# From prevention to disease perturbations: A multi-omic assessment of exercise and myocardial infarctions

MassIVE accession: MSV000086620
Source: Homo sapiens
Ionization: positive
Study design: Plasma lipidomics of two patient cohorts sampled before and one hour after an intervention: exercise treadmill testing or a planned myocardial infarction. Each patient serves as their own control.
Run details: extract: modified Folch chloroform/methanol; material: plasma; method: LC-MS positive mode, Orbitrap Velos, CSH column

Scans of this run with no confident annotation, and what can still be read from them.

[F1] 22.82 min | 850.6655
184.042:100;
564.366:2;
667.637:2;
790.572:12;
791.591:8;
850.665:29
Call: Tentative composition C50H93NO7P+. A better scan would help confirm this.

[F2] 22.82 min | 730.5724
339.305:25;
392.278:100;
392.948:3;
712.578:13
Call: Ion formula C41H81NO7P+; adduct and structure open. Likely class: Glycerophospholipids. A better scan would help confirm this.
Fragment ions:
  339.305: C25H39+
  392.278: C23H38NO4+

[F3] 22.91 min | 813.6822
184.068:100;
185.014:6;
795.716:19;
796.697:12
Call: Tentative composition C47H94N2O6P+.

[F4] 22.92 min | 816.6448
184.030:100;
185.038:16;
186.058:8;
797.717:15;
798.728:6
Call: Probably PC 38:1, C46H90NO8P, as [M+H]+.

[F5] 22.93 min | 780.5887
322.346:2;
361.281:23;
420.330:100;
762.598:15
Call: Tentative composition C45H83NO7P+.

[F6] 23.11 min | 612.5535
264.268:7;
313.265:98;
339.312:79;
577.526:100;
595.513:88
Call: Tentative composition C37H74NO5+.

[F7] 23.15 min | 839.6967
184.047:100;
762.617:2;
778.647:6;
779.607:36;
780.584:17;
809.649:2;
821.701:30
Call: Tentative composition C49H96N2O6P+. A better scan would help confirm this.

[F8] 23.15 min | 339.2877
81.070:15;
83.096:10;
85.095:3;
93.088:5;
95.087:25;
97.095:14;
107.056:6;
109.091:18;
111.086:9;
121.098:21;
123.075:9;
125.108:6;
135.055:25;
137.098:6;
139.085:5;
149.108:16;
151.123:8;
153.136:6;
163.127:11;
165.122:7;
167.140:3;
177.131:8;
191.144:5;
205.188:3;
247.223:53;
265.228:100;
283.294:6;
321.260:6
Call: Ion formula C21H39O3+; adduct and structure open. A better scan would help confirm this. Some main peaks are unassigned, so the spectrum may be mixed.

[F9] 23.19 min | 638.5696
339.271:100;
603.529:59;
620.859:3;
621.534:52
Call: Tentative composition C39H76NO5+.

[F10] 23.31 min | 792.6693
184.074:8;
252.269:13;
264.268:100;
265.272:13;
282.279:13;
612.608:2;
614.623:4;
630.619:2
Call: A weak lead: HexCer 42:2;O2, C48H91NO8, [M+H-H2O]+.
Fragment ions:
  252.269: C17H34N+
  264.268: C18H34N+
  282.279: C18H36NO+
  614.623: C42H80NO+

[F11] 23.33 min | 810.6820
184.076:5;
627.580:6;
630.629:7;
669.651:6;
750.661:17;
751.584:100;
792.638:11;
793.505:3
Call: Ion formula C48H92NO8+; adduct and structure open. A better scan would help confirm this. Some main peaks are unassigned, so the spectrum may be mixed.

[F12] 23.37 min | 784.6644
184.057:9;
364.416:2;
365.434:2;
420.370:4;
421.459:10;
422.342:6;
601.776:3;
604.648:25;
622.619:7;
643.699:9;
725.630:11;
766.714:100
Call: Tentative composition C46H90NO8+. A better scan would help confirm this. Some main peaks are unassigned, so the spectrum may be mixed.

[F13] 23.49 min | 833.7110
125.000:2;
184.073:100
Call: Ion C47H98N2O7P+, likely [M+H]+ of C47H97N2O7P; structure open.
Fragment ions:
  184.073: C5H15NO4P+

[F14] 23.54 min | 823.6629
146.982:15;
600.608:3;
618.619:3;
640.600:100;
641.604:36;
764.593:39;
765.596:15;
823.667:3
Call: Ion C46H93N2NaO6P+, likely [M+Na]+ of C46H93N2O6P; structure open. Likely class: Sphingolipids.
Fragment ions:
  146.982: C2H5NaO4P+
  764.593: C43H84NNaO6P+
  823.667: C46H93N2NaO6P+ precursor

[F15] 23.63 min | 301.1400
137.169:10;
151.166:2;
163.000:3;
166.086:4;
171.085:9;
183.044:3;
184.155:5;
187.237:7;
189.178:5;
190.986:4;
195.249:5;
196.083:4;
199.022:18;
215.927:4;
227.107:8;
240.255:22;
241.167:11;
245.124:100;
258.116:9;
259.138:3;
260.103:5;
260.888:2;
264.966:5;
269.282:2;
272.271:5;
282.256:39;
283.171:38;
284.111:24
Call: Tentative composition C16H22NaO4+. A better scan would help confirm this.

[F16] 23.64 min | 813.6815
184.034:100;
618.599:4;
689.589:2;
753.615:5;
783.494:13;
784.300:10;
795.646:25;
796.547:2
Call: Tentative composition C47H94N2O6P+. Some main peaks are unassigned, so the spectrum may be mixed.

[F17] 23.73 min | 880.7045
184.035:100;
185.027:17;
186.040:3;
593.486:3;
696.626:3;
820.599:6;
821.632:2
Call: Tentative composition C52H97NO7P+. The selected precursor is its M+2 isotope peak.

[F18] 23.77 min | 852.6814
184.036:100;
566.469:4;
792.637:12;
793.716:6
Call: Tentative composition C50H95NO7P+. A better scan would help confirm this.

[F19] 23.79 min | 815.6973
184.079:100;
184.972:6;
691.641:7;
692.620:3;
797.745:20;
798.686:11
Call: Ion formula C47H96N2O6P+; adduct and structure open. Some main peaks are unassigned, so the spectrum may be mixed.
